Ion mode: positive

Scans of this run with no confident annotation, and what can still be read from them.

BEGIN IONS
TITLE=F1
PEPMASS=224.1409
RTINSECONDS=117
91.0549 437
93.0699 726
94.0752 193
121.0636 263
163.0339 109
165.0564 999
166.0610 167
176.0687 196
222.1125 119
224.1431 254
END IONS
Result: No confident formula. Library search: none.

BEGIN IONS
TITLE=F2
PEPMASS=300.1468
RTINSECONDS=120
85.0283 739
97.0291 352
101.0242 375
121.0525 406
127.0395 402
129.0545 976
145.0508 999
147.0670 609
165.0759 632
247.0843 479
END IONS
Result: Ion formula probably C14H22NO6+. Confidence 0.60.
Assigned peaks: 165.0759 C6H13O5+; 147.0670 C6H11O4+; 145.0508 C6H9O4+; 129.0545 C6H9O3+; 127.0395 C6H7O3+; 101.0242 C4H5O3+; 97.0291 C5H5O2+; 85.0283 C4H5O2+

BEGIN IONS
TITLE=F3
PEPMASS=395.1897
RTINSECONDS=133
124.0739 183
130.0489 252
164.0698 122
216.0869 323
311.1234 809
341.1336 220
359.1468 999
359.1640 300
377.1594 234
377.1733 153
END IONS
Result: Precursor loses H2O to 377.1733, 2 H2O to 359.1640. No confident formula. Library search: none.

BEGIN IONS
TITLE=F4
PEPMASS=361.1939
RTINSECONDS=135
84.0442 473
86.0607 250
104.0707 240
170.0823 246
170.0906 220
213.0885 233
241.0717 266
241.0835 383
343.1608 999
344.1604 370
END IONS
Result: Low-mass fragments fit 104.0707 C4H10NO2+, 86.0607 C4H8NO+. No confident formula. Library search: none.

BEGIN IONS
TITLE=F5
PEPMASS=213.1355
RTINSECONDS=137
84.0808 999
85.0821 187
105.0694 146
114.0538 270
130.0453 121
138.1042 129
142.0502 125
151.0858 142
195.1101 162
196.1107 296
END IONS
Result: Ranked ion formulas (unconfirmed): C9H17N4O2+ (score 0.58, explains 50%). Top candidate: [M+H]+ of C9H16N4O2. Assuming C9H17N4O2+: fragments: 151.0858 C8H11N2O+, 84.0808 C5H10N+. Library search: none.

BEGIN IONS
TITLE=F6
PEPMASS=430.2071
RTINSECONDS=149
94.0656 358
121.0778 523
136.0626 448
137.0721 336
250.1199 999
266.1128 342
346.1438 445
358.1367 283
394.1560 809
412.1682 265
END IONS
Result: No confident formula. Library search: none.

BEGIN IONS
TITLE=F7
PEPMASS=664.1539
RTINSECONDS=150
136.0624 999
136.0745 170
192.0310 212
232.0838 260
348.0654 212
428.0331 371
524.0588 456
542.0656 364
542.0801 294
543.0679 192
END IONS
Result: Ranked ion formulas (unconfirmed): C27H31NNaO17+ (score 0.12, explains 97%). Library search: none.

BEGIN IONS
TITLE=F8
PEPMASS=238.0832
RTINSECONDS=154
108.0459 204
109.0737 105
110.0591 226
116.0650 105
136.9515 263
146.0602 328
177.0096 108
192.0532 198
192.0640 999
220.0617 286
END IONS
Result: Ranked ion formulas (unconfirmed): C10H12N3O4+ (score 0.17, explains 45%); C8H11F3N3O2+ (score 0.15, explains 51%). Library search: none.

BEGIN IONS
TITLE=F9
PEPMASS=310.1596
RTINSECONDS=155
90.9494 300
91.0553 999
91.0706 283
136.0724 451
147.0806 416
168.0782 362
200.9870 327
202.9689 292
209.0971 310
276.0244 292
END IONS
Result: No confident formula. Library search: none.

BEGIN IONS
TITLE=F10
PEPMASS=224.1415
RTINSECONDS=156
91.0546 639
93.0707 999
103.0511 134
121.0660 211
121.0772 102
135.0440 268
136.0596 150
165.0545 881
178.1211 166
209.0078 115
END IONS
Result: Low-mass fragments fit 93.0707 C7H9+. Ranked ion formulas (unconfirmed): C11H18N3O2+ (score 0.36, explains 60%). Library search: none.

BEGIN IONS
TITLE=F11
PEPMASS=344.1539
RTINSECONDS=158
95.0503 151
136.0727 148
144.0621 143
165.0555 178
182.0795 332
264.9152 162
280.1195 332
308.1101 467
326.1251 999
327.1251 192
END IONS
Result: Precursor loses NH3 to 327.1251. No confident formula. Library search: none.

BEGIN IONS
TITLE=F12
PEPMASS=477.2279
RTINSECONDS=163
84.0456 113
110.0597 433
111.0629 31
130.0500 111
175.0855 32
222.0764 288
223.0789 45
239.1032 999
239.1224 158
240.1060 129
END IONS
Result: Low-mass fragments fit 84.0456 C4H6NO+. Ranked ion formulas (unconfirmed): C24H33N2O8+ (score 0.11, explains 92%). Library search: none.

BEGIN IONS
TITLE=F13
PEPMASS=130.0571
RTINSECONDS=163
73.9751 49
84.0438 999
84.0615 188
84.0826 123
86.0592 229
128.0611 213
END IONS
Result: Low-mass fragments fit 84.0826 C5H10N+. No confident formula. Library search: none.

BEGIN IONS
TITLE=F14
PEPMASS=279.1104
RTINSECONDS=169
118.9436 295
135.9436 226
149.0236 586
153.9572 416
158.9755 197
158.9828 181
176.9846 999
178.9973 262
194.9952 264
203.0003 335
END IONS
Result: Reads as metal adduct ion. Confidence 0.54.

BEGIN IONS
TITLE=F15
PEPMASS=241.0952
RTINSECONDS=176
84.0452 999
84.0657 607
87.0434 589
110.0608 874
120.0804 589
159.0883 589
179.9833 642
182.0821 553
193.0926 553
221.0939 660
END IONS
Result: Low-mass fragments fit 87.0434 C4H7O2+, 84.0452 C4H6NO+. No confident formula. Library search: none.

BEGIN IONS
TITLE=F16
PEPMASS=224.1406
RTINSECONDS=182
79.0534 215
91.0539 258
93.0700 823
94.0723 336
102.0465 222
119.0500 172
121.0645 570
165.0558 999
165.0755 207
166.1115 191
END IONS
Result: No confident formula. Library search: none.

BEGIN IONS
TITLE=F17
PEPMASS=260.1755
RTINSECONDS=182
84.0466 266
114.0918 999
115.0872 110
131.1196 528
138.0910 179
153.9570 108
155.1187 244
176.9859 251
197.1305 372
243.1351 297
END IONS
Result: Low-mass fragments fit 131.1196 C6H15N2O+, 115.0872 C5H11N2O+. No confident formula. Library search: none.

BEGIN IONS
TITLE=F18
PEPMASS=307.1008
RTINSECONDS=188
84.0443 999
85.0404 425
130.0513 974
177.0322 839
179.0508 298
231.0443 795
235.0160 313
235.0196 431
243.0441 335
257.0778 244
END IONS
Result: Low-mass fragments fit 85.0404 C3H5N2O+. Ranked ion formulas (unconfirmed): C7H20N6NaO2S2+ (score 0.09, explains 100%). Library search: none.

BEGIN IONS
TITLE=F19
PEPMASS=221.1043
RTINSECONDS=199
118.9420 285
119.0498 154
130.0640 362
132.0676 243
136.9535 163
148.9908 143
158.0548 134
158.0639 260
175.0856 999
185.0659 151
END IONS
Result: Ranked ion formulas (unconfirmed): C10H13N4O2+ (score 0.16, explains 50%). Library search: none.

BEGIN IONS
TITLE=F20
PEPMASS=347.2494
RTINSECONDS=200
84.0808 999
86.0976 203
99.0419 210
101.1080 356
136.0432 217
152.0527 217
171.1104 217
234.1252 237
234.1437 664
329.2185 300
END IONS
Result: Low-mass fragments fit 101.1080 C5H13N2+, 86.0976 C5H12N+, 84.0808 C5H10N+. No confident formula. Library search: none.

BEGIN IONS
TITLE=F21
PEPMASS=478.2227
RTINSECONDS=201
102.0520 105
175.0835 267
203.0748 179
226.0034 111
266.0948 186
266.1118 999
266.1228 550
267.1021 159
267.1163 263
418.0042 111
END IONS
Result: No confident formula. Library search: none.

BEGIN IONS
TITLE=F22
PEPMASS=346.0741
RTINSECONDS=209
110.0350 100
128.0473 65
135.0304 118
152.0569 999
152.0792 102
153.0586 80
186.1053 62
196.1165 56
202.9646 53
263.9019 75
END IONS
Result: Ranked ion formulas (unconfirmed): C12H16N3O7S+ (score 0.27, explains 72%). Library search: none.

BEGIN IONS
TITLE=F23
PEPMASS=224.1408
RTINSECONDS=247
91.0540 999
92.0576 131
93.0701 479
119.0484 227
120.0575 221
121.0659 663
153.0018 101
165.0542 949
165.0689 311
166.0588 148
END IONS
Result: Ranked ion formulas (unconfirmed): C11H18N3O2+ (score 0.24, explains 57%). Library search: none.

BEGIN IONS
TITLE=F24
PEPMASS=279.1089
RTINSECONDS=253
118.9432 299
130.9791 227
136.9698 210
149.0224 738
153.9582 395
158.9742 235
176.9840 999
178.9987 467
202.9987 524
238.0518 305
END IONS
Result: Reads as metal adduct ion. Confidence 0.54.

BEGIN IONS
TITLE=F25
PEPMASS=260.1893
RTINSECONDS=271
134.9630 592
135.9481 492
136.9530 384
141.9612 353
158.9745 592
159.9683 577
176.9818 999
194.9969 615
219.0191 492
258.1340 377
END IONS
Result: No confident formula. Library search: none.

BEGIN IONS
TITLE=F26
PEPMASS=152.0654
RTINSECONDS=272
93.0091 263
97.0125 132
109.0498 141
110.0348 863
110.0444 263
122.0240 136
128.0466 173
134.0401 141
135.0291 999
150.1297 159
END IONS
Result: No confident formula. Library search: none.

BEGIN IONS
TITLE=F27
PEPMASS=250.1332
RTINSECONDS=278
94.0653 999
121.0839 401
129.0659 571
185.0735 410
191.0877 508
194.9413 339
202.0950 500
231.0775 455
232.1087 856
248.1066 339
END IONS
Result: No confident formula. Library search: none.

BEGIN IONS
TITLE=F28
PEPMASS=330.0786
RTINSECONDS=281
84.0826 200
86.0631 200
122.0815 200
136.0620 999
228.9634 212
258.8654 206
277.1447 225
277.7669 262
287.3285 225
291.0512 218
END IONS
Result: Low-mass fragments fit 84.0826 C5H10N+. No confident formula. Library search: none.

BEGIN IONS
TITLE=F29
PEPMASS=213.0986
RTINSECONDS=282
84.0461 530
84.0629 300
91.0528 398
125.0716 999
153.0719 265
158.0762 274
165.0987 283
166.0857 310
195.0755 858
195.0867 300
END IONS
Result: Precursor loses H2O to 195.0867. Low-mass fragments fit 84.0461 C4H6NO+. No confident formula. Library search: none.

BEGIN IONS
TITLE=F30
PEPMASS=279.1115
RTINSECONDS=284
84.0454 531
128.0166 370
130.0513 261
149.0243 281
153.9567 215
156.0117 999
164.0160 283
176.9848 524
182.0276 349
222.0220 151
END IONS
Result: Low-mass fragments fit 84.0454 C4H6NO+. No confident formula. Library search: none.
